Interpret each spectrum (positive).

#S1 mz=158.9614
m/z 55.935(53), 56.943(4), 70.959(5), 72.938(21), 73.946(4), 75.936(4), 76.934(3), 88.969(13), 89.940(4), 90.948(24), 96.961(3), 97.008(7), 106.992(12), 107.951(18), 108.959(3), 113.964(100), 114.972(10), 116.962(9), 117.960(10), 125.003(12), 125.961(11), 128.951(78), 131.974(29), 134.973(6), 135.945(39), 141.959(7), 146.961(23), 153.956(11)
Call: Likely inorganic or metal-containing ion. Observed at 0.2 min.

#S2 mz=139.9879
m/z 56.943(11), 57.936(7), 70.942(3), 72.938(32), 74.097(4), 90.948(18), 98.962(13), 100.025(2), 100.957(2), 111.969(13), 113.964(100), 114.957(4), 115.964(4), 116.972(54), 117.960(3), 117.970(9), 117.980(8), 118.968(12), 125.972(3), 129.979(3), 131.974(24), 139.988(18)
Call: Likely inorganic or metal-containing ion. Observed at 0.2 min.

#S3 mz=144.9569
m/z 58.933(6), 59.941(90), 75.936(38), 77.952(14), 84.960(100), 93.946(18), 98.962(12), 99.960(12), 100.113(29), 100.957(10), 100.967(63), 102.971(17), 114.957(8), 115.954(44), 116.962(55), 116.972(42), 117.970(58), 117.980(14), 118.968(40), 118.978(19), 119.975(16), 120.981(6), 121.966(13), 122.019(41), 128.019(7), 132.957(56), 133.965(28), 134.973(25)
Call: Likely inorganic or metal-containing ion. Observed at 0.2 min.

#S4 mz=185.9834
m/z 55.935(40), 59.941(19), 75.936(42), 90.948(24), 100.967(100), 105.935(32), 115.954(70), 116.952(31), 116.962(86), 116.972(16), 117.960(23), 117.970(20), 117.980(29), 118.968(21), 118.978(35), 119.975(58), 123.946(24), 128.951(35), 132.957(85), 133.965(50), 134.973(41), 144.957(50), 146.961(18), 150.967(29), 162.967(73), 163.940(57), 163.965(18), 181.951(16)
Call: Likely inorganic or metal-containing ion. Observed at 0.2 min.

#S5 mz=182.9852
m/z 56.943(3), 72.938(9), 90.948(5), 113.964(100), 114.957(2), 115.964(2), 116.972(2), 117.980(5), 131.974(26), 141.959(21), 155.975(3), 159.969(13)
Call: Likely inorganic or metal-containing ion. Observed at 0.2 min.

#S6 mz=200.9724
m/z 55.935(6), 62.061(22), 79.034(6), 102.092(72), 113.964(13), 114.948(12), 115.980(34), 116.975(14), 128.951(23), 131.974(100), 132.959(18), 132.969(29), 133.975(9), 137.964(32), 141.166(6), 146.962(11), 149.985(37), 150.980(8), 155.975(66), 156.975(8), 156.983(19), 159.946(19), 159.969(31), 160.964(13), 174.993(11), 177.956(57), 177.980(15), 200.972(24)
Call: Likely inorganic or metal-containing ion. Observed at 0.3 min.

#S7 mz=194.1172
m/z 58.066(16) [C3H8N+], 82.934(4), 85.946(4), 89.060(13), 109.959(4), 113.964(7), 125.964(5), 126.972(7), 128.951(5), 131.951(6), 131.974(4), 133.086(5), 135.044(52) [C8H7O2+ (loss of C3H9N)], 136.047(6), 141.971(10), 142.978(7), 144.983(4), 144.998(11), 149.060(8) [C9H9O2+ (loss of C2H7N)], 149.961(6), 170.915(4), 170.973(9), 172.952(8), 172.977(5), 172.993(7), 176.973(4), 188.925(4), 194.117(100) [C11H16NO2+ (precursor)]
Call: Likely formula C11H15NO2 ([M+H]+, ion C11H16NO2+). Observed at 0.3 min.

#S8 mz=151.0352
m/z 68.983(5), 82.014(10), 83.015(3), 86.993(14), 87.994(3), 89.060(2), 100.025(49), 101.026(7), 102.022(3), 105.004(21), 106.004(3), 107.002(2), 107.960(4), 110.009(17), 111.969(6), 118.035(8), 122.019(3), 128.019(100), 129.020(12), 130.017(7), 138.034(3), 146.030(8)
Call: Probably not a sample metabolite as such: magnesium adduct ion, MgC5H7N2O2+. Observed at 0.3 min.

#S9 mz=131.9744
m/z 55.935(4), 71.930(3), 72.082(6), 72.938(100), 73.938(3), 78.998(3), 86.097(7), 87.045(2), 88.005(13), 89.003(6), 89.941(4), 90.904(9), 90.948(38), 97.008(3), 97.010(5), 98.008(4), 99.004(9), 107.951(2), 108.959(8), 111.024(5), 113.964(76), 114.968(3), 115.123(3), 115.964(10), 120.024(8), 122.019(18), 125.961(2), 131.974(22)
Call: Probably not a sample metabolite as such: iron adduct ion, FeC2H6NO2+. Observed at 0.3 min.

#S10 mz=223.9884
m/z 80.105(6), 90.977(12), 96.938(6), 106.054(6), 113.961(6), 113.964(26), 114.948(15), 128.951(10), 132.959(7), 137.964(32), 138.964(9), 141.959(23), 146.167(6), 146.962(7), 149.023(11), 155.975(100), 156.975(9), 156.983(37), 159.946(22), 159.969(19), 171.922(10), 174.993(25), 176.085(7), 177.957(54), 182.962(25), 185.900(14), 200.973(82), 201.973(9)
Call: Likely inorganic or metal-containing ion. Observed at 0.3 min.

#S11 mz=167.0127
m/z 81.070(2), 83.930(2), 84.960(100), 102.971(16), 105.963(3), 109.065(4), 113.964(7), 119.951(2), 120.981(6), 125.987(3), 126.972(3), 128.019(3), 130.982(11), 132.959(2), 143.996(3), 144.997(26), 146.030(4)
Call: Likely inorganic or metal-containing ion. Observed at 0.3 min.

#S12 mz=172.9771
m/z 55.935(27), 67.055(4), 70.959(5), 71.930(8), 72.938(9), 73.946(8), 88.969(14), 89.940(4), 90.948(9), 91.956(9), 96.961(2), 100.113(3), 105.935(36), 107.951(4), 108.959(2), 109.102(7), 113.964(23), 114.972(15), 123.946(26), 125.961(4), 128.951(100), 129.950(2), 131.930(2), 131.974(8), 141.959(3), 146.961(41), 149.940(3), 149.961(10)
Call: Likely inorganic or metal-containing ion. Observed at 0.3 min.

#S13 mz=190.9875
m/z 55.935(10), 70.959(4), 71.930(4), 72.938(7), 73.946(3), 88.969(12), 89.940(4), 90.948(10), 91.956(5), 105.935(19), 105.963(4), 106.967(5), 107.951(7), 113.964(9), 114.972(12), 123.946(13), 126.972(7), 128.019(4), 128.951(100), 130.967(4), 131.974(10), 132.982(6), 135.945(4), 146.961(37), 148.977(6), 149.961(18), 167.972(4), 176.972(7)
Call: Likely inorganic or metal-containing ion. Observed at 0.3 min.

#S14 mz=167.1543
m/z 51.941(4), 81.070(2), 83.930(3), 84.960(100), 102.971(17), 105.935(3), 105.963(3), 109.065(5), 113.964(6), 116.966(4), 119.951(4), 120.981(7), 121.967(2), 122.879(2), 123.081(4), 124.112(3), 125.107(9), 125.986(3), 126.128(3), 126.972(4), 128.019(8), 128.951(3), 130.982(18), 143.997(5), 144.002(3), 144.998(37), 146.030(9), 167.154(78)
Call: Best ion formula, uncertain: C10H19N2+. The call may need more than this one scan. Some main peaks are unassigned, so the spectrum may be mixed. Observed at 0.3 min.

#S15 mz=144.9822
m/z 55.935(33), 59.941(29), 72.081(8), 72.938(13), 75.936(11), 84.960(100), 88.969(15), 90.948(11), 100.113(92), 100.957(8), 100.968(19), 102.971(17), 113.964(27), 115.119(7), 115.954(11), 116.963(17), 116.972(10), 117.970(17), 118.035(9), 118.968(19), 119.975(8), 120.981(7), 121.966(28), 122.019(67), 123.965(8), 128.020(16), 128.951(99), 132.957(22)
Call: Likely inorganic or metal-containing ion. Observed at 0.3 min.

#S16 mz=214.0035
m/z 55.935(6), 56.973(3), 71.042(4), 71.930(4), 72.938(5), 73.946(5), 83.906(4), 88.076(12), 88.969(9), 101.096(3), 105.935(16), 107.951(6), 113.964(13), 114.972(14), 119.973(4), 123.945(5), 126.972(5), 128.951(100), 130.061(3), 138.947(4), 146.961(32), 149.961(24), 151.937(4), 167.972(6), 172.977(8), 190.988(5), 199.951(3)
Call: Likely inorganic or metal-containing ion. Observed at 0.3 min.

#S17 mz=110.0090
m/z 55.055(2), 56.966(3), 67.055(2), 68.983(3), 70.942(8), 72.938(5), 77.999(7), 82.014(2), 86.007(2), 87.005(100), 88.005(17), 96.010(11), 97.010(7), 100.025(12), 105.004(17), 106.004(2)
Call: Probably not a sample metabolite as such: magnesium adduct ion, MgC3H4NO2+. Observed at 0.3 min.

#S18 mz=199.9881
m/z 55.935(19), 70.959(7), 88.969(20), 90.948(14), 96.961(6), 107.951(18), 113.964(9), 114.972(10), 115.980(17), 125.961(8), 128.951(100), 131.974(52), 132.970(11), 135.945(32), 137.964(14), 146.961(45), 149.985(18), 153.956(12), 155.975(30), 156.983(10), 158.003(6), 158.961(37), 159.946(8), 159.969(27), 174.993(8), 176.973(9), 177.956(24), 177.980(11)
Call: Likely inorganic or metal-containing ion. Observed at 0.4 min.

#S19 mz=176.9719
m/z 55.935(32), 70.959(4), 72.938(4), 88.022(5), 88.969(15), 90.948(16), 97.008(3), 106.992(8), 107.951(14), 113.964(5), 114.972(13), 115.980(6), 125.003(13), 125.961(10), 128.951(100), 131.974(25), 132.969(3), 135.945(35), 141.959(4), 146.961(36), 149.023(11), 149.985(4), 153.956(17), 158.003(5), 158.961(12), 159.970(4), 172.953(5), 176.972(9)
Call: Likely inorganic or metal-containing ion. Observed at 0.4 min.

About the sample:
Instrument: Q Exactive
Study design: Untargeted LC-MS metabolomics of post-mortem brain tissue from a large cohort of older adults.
Sample: run type: blank
Title: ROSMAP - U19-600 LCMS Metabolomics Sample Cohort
Tags: brain
